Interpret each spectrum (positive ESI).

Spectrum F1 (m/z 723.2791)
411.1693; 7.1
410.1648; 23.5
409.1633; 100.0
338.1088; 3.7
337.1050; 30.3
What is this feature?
Candidate ion formulas, none certain: C42H43O11+ 0.21. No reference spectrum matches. Eluted at 5.3 min.

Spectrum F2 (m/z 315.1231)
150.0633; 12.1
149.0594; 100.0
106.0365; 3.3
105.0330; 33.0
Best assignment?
Tentatively Diethylene glycol dibenzoate, O=C(OCCOCCOC(=O)c1ccccc1)c1ccccc1 (C18H18O5, [M+H]+). (p = 0.56). Eluted at 5.4 min.
Ranked candidates for C18H18O5 [M+H]+: Diethylene glycol dibenzoate, O=C(OCCOCCOC(=O)c1ccccc1)c1ccccc1 56%; something else 44%
Annotated peaks: 105.0330 = C7H5O+; 149.0594 = C9H9O2+

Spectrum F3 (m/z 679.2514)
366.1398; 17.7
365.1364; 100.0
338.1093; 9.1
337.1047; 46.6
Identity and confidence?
Candidate ion formulas, none certain: C40H39O10+ 0.13. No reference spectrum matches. Eluted at 5.5 min.

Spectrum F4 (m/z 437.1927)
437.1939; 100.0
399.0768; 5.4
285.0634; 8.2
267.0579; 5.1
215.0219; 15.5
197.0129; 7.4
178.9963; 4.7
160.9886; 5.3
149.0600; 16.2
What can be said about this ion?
Tentative composition C24H30NaO6+. A better scan would help confirm this. Eluted at 5.8 min.

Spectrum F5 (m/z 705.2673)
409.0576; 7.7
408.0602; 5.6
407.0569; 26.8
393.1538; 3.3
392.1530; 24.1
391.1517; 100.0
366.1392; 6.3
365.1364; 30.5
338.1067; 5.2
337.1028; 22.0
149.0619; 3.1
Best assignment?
Candidate ion formulas, none certain: C42H41O10+ 0.14. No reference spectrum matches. Eluted at 6.4 min.

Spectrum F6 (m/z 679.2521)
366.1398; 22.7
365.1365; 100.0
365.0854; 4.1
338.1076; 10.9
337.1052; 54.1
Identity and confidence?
Ion C38H40NaO10+, likely [2M+Na]+ of C19H20O5; structure open. This ion alone may not settle the call. (p = 0.72). Eluted at 6.5 min.

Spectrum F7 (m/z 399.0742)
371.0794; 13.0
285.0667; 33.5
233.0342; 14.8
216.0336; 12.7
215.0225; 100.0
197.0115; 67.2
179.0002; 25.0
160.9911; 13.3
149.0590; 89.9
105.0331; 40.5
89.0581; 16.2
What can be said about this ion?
Mass differences fit CO to 371.0794. Low-mass fragments fit 89.0581 C4H9O2+. Candidate ion formulas, none certain: C17H19O9S+ 0.46. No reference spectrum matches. Eluted at 6.6 min.

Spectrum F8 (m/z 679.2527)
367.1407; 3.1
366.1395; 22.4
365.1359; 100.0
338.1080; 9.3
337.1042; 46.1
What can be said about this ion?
Candidate ion formulas, none certain: C40H39O10+ 0.17. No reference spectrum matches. Eluted at 7.1 min.

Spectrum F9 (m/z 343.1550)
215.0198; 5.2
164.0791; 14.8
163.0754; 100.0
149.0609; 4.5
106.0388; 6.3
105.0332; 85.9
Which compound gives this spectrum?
Tentatively Di(propylene glycol) dibenzoate, CC(COCC(C)OC(=O)c1ccccc1)OC(=O)c1ccccc1 (C20H22O5, [M+H]+). Class: Benzene and substituted derivatives. (p = 0.61). Eluted at 7.1 min.
Ranked candidates for C20H22O5 [M+H]+: Di(propylene glycol) dibenzoate, CC(COCC(C)OC(=O)c1ccccc1)OC(=O)c1ccccc1 61%; 2-(2-benzoyloxypropoxy)propyl benzoate, CC(COC(=O)c1ccccc1)OCC(C)OC(=O)c1ccccc1 11%; 3-(3-benzoyloxypropoxy)propyl benzoate, O=C(OCCCOCCCOC(=O)c1ccccc1)c1ccccc1 10%; 2-(1-benzoyloxypropan-2-yloxy)propyl benzoate, CC(COC(=O)c1ccccc1)OC(C)COC(=O)c1ccccc1 9%; something else 9%
Annotated peaks: 105.0332 = C7H5O+; 149.0609 = C9H9O2+; 163.0754 = C10H11O2+

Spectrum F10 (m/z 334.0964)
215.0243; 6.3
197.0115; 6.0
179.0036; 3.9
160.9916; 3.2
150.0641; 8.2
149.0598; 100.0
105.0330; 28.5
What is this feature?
No confident formula. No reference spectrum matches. Eluted at 7.6 min.

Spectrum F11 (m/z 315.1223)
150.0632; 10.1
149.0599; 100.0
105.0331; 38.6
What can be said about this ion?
[M+H]+ of C18H18O5; probably Diethylene glycol dibenzoate, O=C(OCCOCCOC(=O)c1ccccc1)c1ccccc1 or a near isomer. (p = 0.89). Eluted at 7.6 min.
Ranked candidates for C18H18O5 [M+H]+: Diethylene glycol dibenzoate, O=C(OCCOCCOC(=O)c1ccccc1)c1ccccc1 42%; something else 58%
Annotated peaks: 105.0331 = C7H5O+; 149.0599 = C9H9O2+

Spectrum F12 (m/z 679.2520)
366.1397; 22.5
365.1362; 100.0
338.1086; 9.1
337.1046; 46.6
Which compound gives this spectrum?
Candidate ion formulas, none certain: C40H39O10+ 0.17. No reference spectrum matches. Eluted at 7.6 min.

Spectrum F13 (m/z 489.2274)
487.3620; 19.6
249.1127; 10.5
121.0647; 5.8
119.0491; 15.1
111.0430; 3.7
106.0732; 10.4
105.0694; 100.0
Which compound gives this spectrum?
Tentative composition C30H33O6+. This ion alone may not settle the call. (p = 0.82). Eluted at 7.7 min.
Annotated peaks: 105.0694 = C8H9+; 119.0491 = C8H7O+; 121.0647 = C8H9O+; 249.1127 = C14H17O4+

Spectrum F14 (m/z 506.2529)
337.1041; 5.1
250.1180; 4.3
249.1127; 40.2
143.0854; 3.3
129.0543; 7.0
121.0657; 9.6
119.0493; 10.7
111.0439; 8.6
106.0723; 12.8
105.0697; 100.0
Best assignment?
Tentatively Cc1ccc(C2OCC(C3OC(c4ccc(C)cc4)OC4COC(c5ccc(C)cc5)OC43)O2)cc1 or a related isomer (C30H32O6, [M+NH4]+). (p = 0.51). Eluted at 7.7 min.
Ranked candidates for C30H32O6 [M+NH4]+: Cc1ccc(C2OCC(C3OC(c4ccc(C)cc4)OC4COC(c5ccc(C)cc5)OC43)O2)cc1 19%; something else 81%
Annotated peaks: 105.0697 = C8H9+; 111.0439 = C6H7O2+; 119.0493 = C8H7O+; 121.0657 = C8H9O+; 129.0543 = C6H9O3+; 249.1127 = C14H17O4+; 337.1041 = C20H17O5+

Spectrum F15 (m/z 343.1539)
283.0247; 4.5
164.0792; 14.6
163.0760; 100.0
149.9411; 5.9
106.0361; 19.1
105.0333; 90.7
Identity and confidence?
Tentatively Di(propylene glycol) dibenzoate, CC(COCC(C)OC(=O)c1ccccc1)OC(=O)c1ccccc1 (C20H22O5, [M+H]+). Class: Benzene and substituted derivatives. (p = 0.61). Eluted at 7.8 min.
Ranked candidates for C20H22O5 [M+H]+: Di(propylene glycol) dibenzoate, CC(COCC(C)OC(=O)c1ccccc1)OC(=O)c1ccccc1 61%; 2-(2-benzoyloxypropoxy)propyl benzoate, CC(COC(=O)c1ccccc1)OCC(C)OC(=O)c1ccccc1 11%; 3-(3-benzoyloxypropoxy)propyl benzoate, O=C(OCCCOCCCOC(=O)c1ccccc1)c1ccccc1 10%; 2-(1-benzoyloxypropan-2-yloxy)propyl benzoate, CC(COC(=O)c1ccccc1)OC(C)COC(=O)c1ccccc1 9%; something else 9%
Annotated peaks: 105.0333 = C7H5O+; 163.0760 = C10H11O2+

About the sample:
Acquired on: maXis
This injection: run type: blank; method: C18 RP-UPLC maXis Impact positive mode
Repository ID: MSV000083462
